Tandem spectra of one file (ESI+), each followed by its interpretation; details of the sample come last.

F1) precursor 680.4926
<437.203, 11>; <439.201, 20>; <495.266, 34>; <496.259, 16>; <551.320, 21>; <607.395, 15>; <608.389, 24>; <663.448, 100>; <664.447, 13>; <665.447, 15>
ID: Tentative composition C42H67NO4P+. A better scan would help confirm this. It comes off at 9.6 min.

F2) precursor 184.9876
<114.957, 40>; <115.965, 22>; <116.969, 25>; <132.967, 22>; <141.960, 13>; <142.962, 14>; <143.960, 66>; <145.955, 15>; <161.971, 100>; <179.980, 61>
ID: Likely inorganic or metal-containing ion. Estimated probability 0.80. It comes off at 10.0 min.

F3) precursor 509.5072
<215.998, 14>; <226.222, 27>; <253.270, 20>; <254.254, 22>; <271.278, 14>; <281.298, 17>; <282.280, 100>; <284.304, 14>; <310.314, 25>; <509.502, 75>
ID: [M+H]+ of C32H64N2O2; a weak lead is N-[2-(tetradecanoylamino)ethyl]hexadecanamide, CCCCCCCCCCCCCCCC(=O)NCCNC(=O)CCCCCCCCCCCCC or something close to it. A better scan would help confirm this. Estimated probability 0.68. It comes off at 9.6 min.
Chance of each structure for C32H64N2O2 [M+H]+: N-[2-(tetradecanoylamino)ethyl]hexadecanamide, CCCCCCCCCCCCCCCC(=O)NCCNC(=O)CCCCCCCCCCCCC (0.68); other (0.32)
Annotated peaks: m/z 271.278 C16H35N2O+; m/z 281.298 C18H37N2+; m/z 282.280 C18H36NO+; m/z 310.314 C20H40NO+; m/z 509.502 C32H65N2O2+ (precursor)

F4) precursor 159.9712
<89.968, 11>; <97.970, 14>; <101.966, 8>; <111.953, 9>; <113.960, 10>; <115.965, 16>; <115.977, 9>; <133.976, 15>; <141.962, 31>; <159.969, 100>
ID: Likely inorganic or metal-containing ion. A better scan would help confirm this. Estimated probability 0.78. It comes off at 10.0 min.

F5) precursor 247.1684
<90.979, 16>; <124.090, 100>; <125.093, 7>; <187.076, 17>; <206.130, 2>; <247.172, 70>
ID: Tentative composition C16H23O2+. A better scan would help confirm this. Estimated probability 0.84. It comes off at 9.9 min.

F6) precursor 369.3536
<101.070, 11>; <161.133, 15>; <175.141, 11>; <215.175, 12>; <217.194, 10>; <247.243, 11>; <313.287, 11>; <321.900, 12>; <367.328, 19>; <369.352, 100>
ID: Neutral losses: C4H8 to 313.287. It comes off at 9.8 min.

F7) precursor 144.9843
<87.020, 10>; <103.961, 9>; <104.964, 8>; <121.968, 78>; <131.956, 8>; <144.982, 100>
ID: Tentative composition C5H2N2NaS+. A better scan would help confirm this. It comes off at 9.7 min.

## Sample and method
Organism or sample type: Homo sapiens
Mass spectrometer: maXis
Study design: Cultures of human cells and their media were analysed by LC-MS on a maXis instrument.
Preparation in this study: Extraction followed a lab SOP for saliva extraction; LC-MS/MS on a maXis instrument.
This injection: method: maXis; material: cell culture
Project: Human cell cultures
